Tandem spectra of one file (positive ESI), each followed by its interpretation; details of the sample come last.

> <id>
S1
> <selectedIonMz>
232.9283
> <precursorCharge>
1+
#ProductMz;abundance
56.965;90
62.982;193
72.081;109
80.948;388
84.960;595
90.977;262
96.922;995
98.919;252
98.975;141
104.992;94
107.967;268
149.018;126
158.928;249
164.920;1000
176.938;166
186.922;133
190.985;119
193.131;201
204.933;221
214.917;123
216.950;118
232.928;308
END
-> Likely inorganic or metal-containing ion. It comes off at 158 s.

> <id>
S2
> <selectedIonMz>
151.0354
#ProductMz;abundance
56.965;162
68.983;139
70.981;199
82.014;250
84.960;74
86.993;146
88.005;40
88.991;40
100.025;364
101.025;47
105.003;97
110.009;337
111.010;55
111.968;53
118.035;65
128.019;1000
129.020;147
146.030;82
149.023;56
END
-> Likely magnesium adduct ion: MgC5H7N2O2+. It comes off at 159 s.

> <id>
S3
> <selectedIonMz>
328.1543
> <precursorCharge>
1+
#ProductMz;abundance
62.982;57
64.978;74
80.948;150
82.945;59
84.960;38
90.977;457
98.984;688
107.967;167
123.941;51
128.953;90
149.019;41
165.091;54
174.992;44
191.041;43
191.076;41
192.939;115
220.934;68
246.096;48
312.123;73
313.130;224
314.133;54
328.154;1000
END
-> C19H22NO4+; most likely C19H21NO4 as [M+H]+. No structure assigned. Much of the strong signal is not assigned to this ion. It comes off at 159 s.

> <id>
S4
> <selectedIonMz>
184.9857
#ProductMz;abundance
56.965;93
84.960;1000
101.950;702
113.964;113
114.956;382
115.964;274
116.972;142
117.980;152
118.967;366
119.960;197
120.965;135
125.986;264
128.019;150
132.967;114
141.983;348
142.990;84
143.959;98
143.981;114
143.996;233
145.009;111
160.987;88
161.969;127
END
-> Likely inorganic or metal-containing ion. It comes off at 158 s.

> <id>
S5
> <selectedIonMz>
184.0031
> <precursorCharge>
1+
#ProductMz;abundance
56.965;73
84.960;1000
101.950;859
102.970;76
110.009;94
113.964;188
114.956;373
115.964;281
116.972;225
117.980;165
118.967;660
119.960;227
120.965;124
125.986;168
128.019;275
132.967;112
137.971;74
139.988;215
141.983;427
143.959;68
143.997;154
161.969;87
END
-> Likely inorganic or metal-containing ion. It comes off at 160 s.

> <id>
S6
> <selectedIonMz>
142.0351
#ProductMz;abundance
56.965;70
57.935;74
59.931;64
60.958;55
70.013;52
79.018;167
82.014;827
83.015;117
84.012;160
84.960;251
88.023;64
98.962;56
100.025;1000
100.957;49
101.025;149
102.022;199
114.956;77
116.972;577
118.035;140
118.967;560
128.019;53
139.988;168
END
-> Neutral losses: C2H2O to 100.025, C2H4O2 to 82.014. No formula scored well. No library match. It comes off at 161 s.

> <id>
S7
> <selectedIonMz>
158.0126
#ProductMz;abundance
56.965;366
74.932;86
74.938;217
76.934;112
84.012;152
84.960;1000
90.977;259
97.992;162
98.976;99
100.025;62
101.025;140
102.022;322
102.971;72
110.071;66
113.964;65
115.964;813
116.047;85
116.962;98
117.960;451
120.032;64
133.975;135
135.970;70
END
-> Likely inorganic or metal-containing ion. It comes off at 161 s.

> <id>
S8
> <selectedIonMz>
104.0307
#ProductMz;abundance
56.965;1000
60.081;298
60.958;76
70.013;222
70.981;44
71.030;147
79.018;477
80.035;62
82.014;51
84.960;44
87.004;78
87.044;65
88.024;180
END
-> No formula scored well. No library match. It comes off at 160 s.

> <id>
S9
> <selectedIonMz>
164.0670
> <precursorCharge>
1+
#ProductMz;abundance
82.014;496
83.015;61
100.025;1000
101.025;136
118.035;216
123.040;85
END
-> Likely magnesium adduct ion: MgC6H10N3O+. A better scan would help confirm this. It comes off at 157 s.

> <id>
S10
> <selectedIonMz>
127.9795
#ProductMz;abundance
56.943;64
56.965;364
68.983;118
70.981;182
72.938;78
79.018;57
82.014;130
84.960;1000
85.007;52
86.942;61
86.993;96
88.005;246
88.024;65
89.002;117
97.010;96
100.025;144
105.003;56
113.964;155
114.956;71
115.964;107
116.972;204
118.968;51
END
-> Likely inorganic or metal-containing ion. It comes off at 157 s.

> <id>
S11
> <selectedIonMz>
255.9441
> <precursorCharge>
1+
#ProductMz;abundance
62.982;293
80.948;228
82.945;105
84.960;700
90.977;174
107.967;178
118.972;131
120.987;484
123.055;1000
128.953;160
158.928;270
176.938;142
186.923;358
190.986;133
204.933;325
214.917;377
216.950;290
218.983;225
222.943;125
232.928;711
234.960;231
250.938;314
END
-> Likely inorganic or metal-containing ion. It comes off at 157 s.

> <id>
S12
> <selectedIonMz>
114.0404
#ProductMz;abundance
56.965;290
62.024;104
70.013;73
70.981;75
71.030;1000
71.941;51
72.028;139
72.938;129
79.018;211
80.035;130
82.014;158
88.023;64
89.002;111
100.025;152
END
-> Likely magnesium adduct ion: MgC3H8NO2+. A better scan would help confirm this. It comes off at 159 s.

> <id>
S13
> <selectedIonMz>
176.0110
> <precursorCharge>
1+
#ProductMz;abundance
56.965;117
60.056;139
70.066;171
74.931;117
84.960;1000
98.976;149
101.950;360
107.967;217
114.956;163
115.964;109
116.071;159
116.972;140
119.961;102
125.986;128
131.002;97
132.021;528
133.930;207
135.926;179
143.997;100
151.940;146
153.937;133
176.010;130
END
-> Likely inorganic or metal-containing ion. It comes off at 157 s.

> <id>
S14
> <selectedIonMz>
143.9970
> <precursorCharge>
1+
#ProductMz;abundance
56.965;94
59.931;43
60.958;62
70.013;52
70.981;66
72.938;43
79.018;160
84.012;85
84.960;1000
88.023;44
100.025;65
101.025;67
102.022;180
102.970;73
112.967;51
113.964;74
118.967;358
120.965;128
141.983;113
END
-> Likely inorganic or metal-containing ion. It comes off at 157 s.

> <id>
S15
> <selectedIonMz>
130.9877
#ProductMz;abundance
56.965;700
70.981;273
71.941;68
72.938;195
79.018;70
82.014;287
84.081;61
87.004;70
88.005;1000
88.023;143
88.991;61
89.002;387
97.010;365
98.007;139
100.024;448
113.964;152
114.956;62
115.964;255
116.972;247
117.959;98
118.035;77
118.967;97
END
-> No formula scored well. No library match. It comes off at 158 s.

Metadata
Species: Nelumbo nucifera
Acquired on: Q Exactive
Study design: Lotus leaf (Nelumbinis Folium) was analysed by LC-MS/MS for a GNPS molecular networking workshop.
Material: leaf
Method: Q Exactive
Project: Workshop molecular network
Keywords: Lotus leaf (Nelumbinis Folium), GNPS
